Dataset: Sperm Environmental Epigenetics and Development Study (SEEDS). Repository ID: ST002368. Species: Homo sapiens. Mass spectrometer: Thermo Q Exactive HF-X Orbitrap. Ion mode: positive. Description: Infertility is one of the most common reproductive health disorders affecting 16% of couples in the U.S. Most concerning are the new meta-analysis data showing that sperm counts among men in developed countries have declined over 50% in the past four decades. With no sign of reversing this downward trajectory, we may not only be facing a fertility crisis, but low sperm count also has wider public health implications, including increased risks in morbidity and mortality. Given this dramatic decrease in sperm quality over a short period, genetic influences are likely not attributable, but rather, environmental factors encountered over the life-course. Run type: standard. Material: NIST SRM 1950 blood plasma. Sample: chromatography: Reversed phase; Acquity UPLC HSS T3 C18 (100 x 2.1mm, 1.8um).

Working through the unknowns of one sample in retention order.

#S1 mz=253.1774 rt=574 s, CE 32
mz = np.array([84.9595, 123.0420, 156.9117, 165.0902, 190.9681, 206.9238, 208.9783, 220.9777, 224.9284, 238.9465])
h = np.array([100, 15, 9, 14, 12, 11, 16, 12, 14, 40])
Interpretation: Ion formula probably C19H23+. What was isolated is the M+2 isotope of that ion. The spectrum may be mixed.

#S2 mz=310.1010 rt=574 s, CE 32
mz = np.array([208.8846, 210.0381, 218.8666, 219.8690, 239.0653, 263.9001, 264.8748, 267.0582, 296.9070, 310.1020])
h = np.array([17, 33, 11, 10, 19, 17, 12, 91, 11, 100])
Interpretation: Formula candidates: C17H16N3OS+ 0.12.

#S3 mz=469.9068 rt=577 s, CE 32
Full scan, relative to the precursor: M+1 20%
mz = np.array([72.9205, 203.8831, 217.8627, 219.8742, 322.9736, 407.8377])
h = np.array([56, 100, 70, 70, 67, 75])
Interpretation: Likely inorganic or metal-containing ion.

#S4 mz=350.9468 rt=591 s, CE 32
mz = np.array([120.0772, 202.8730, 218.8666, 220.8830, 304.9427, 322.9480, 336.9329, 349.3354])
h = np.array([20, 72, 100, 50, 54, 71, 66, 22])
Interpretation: Likely inorganic or metal-containing ion. The spectrum may be mixed.

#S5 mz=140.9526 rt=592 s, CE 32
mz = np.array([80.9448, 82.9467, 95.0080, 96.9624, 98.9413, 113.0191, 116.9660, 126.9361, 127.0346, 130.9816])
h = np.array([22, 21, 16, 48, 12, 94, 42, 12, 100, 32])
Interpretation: Precursor loses CO2 to 96.9624. The spectrum may be mixed.

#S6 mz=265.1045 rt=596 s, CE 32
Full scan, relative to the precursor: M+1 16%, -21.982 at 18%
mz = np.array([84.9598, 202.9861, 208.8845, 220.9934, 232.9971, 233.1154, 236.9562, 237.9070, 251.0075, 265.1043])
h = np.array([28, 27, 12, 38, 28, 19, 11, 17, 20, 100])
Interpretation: Ion formula probably C12H18NaO5+. A better scan would help confirm this. Some main peaks are unassigned, so the spectrum may be mixed.

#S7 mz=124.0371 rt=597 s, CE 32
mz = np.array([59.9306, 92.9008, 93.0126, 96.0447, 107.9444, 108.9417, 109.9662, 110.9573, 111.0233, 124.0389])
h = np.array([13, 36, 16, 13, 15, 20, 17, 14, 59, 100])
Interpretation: Unassigned. The spectrum may be mixed.

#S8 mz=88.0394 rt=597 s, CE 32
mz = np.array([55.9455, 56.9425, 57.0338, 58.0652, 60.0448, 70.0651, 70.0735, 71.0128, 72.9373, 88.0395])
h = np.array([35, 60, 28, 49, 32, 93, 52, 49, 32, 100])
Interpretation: Precursor loses NH3 to 71.0128, CO to 60.0448. Likely formula C3H5NO2 ([M+H]+, ion C3H6NO2+). The spectrum may be mixed.
